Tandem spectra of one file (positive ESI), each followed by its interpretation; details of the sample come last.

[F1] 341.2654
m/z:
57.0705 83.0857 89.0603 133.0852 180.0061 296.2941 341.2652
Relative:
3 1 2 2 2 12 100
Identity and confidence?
By mass alone: 89.0603 C4H9O2+, 83.0857 C6H11+, 57.0705 C4H9+. Elutes at 10.2 min.

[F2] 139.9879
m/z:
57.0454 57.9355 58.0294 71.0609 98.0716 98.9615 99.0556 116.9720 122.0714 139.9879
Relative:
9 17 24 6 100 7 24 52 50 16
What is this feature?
No confident match or formula. Elutes at 10.2 min.

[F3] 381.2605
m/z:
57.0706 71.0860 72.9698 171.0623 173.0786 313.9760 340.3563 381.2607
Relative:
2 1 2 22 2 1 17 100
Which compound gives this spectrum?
By mass alone: 71.0860 C5H11+, 57.0706 C4H9+. Elutes at 10.1 min.

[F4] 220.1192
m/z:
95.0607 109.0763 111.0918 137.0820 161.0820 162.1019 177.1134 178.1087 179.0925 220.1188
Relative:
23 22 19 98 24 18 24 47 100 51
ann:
[C5H7N2+] [C6H9N2+] [C6H11N2+] [C6H9N4+] [C8H9N4+] [C9H12N3+] - [C8H12N5+] [C8H11N4O+] [C10H14N5O+ precursor]
Which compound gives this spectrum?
Best ion formula, uncertain: C10H14N5O+. A better scan would help confirm this. Elutes at 10.1 min.

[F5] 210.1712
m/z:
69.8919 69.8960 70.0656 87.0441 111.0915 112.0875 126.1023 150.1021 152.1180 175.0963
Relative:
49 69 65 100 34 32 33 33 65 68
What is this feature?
By mass alone: 152.1180 C8H14N3+, 126.1023 C6H12N3+, 111.0915 C6H11N2+. Elutes at 10.1 min.

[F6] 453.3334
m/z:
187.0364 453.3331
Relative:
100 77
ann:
[C9H8NaO3+] [C28H46NaO3+ precursor]
What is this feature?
Best ion formula, uncertain: C28H46NaO3+. This ion alone may not settle the call. Elutes at 10.2 min.

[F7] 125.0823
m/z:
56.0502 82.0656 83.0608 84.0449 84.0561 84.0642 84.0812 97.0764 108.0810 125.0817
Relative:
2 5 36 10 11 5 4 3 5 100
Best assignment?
Tentative formulas, best first: C5H9N4+, score 0.64. Top candidate: [M+H]+ of C5H8N4. If C5H9N4+: fragment formulas: 84.0561 C3H6N3+, 83.0608 C4H7N2+, 56.0502 C3H6N+. Elutes at 10.2 min.

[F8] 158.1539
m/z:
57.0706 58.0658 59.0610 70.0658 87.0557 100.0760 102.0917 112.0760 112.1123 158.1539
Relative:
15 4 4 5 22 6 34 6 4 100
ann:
[C4H9+] [C3H8N+] - [C4H8N+] - [C5H10NO+] [C5H12NO+] - [C7H14N+] [C9H20NO+ precursor]
Identity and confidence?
Ion C9H20NO+, likely [M+H]+ of C9H19NO; structure open. Elutes at 10.2 min.

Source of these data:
MS platform: Q Exactive
Sample: run type: blank; method: polar C18, positive mode, Q Exactive
Study: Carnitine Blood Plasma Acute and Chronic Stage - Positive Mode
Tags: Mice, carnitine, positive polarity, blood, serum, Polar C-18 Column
